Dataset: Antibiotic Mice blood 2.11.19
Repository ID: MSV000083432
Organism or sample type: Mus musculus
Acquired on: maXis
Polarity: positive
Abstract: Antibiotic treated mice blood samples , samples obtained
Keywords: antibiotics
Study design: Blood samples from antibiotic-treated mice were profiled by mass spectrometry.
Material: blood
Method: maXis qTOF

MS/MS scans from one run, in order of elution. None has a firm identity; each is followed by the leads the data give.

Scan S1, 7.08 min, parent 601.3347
98.985; 0.144 (H4O4P+),
146.984; 0.049 (C4H4O4P+),
155.008; 0.188,
173.021; 0.084 (C3H10O6P+),
261.039; 0.097 (C13H9O6+),
317.054; 0.042,
341.305; 1.000 (C21H41O3+),
342.307; 0.285,
419.274; 0.063
Probably LPI 18:0, C27H53O12P, as [M+H]+. Confidence 0.74.

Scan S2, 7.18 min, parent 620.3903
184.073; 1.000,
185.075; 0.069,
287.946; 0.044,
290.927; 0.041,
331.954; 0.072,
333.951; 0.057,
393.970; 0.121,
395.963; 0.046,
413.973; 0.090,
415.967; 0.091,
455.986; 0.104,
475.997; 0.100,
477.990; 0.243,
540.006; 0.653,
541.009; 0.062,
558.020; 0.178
Ion formula probably C31H59NO9P+.

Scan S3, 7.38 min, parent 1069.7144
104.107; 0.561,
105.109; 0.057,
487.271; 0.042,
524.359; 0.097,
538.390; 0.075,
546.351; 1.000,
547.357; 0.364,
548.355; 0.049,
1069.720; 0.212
Ion formula C52H108N2NaO14P2+; adduct and structure open. Much of the strong signal is not assigned to this ion.

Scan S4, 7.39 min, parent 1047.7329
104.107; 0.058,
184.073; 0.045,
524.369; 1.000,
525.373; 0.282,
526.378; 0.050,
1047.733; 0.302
Ion formula C52H109N2O14P2+; adduct and structure open. Much of the strong signal is not assigned to this ion.

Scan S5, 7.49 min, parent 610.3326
47.031; 0.088,
104.108; 0.095 (C5H14NO+),
143.070; 0.059 (C7H11O3+),
159.062; 0.054,
183.102; 0.083 (C10H15O3+),
184.040; 0.068 (C11H6NO2+),
184.073; 1.000,
198.104; 0.065,
233.166; 0.054,
265.257; 0.062,
425.324; 0.250 (C25H45O5+),
426.324; 0.133,
426.411; 0.053,
469.333; 0.054
Tentatively the lipid PS 22:1;O (C28H52NO11P, [M+H]+). Confidence 0.77.

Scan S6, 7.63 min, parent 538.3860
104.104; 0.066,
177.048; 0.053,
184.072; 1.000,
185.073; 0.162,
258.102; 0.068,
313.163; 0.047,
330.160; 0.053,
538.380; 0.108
Tentatively the lipid LPC 19:0 (C27H56NO7P, [M+H]+). Confidence 0.52.

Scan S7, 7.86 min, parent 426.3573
85.029; 1.000 (C4H5O2+),
86.032; 0.053,
95.087; 0.045,
109.098; 0.040,
144.101; 0.198 (C7H14NO2+),
145.104; 0.050,
149.134; 0.062,
184.073; 0.043,
426.357; 0.211 (precursor)
Ion formula C25H48NO4+; adduct and structure open. Class: Fatty Acyls. A better scan would help confirm this. Confidence 0.98.

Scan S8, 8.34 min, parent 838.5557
164.009; 0.042,
184.074; 1.000,
185.077; 0.056,
653.475; 0.068,
655.459; 0.073 (C40H63O7+),
655.499; 0.111,
656.498; 0.066,
657.489; 0.044,
778.493; 0.055 (C43H73NO9P+),
779.478; 0.127 (C43H72O10P+),
780.480; 0.066 (C42H71NO10P+),
838.559; 0.061 (precursor)
Ion formula probably C46H81NO10P+. Class: Glycerophospholipids. Confidence 0.78.

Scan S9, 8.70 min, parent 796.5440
184.072; 1.000,
613.479; 0.162,
614.489; 0.046,
737.473; 0.163 (C39H71NaO9P+),
738.480; 0.073,
796.546; 0.096 (precursor)
Ion formula probably C42H80NNaO9P+. Confidence 0.64.

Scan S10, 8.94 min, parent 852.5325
119.089; 0.044,
161.134; 0.041,
184.074; 1.000,
185.076; 0.065,
203.178; 0.084 (C15H23+),
208.001; 0.045,
213.163; 0.050 (C16H21+),
277.215; 0.042 (C18H29O2+),
293.226; 0.046,
368.074; 0.043,
385.272; 0.117,
669.470; 0.080,
671.457; 0.072 (C44H64O3P+),
671.510; 0.424,
672.499; 0.095,
791.437; 0.052,
793.461; 0.051 (C43H70O11P+),
850.525; 0.043,
852.536; 0.100 (precursor)
Ion formula probably C46H79NO11P+. Class: Glycerophospholipids. A better scan would help confirm this. Confidence 0.79.

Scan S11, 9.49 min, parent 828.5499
146.981; 0.112 (C2H5NaO4P+),
184.073; 1.000,
185.074; 0.048,
203.184; 0.067,
269.228; 0.051 (C20H29+),
361.271; 0.128,
644.537; 0.040,
645.484; 0.093,
647.452; 0.045,
647.504; 0.301,
648.492; 0.044,
769.497; 0.099,
771.490; 0.049 (C43H73NaO8P+),
828.544; 0.086 (precursor)
Ion formula probably C46H80NNaO8P+. Confidence 0.65.

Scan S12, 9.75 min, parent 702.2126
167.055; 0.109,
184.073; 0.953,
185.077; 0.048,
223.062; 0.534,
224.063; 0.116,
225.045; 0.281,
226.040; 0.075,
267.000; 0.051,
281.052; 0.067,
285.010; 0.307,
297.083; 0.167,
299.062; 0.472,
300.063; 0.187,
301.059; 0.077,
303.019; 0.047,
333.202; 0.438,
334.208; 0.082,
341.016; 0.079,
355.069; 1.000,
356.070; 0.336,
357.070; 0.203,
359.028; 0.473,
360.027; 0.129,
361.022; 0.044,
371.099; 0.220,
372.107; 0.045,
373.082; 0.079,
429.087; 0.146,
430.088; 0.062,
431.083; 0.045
Reads as siloxane background ion. Confidence 0.95.

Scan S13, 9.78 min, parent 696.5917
95.083; 0.043,
100.107; 0.044,
109.099; 0.118,
121.097; 0.044,
123.121; 0.049,
135.122; 0.120,
147.116; 0.239 (C11H15+),
151.148; 0.074 (C11H19+),
157.086; 0.043 (C8H13O3+),
161.130; 0.214,
165.159; 0.041,
177.171; 0.063,
184.071; 0.087,
187.143; 0.064,
189.164; 0.080 (C14H21+),
190.161; 0.074,
194.193; 0.043,
201.164; 0.054 (C15H21+),
203.182; 0.099,
205.192; 0.052,
215.180; 0.168 (C16H23+),
219.201; 0.050,
233.223; 0.070,
243.208; 0.245,
257.231; 0.076,
259.242; 0.121 (C19H31+),
260.236; 0.047 (C18H30N+),
261.251; 0.054,
271.236; 0.062,
273.262; 0.042,
293.212; 0.193 (C18H29O3+),
313.297; 0.044,
333.211; 0.048,
369.349; 1.000 (C27H45+),
370.355; 0.341,
371.357; 0.089
Probably CE 18:3;O2, C45H74O4, as [M+NH4]+. Confidence 0.76.

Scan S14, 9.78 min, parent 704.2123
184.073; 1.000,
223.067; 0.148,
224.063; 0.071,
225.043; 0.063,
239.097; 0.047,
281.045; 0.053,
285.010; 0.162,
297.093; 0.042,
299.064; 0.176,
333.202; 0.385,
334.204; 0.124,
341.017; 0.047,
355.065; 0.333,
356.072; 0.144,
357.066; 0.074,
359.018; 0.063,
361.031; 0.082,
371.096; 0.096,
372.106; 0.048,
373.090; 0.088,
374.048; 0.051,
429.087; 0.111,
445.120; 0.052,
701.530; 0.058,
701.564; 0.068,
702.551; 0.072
Reads as siloxane background ion. A better scan would help confirm this. Confidence 0.93.

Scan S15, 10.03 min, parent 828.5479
131.086; 0.047 (C10H11+),
133.101; 0.048 (C10H13+),
146.984; 0.154 (C4H4O4P+),
147.115; 0.050,
184.074; 1.000,
361.276; 0.046,
513.233; 0.045,
623.500; 0.047,
645.479; 0.125,
646.488; 0.068 (C37H70NNaO4P+),
647.496; 0.169,
769.474; 0.079 (C43H71NaO8P+),
771.492; 0.043 (C43H73NaO8P+),
828.542; 0.092 (precursor)
Ion formula probably C46H80NNaO8P+. Confidence 0.89.

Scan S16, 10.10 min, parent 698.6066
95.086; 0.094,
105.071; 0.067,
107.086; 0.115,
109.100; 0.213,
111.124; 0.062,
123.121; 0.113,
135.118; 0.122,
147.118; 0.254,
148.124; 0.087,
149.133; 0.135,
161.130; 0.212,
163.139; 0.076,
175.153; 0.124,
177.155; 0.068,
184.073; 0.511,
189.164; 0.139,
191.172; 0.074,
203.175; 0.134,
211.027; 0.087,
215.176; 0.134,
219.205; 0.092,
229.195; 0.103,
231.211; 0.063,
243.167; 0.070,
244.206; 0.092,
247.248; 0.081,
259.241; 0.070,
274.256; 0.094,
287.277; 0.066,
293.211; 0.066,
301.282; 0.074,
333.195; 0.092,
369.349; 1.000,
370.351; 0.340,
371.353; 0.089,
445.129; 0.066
Small ions: 149.133 C11H17+, 135.118 C10H15+, 107.086 C8H11+, 95.086 C7H11+.
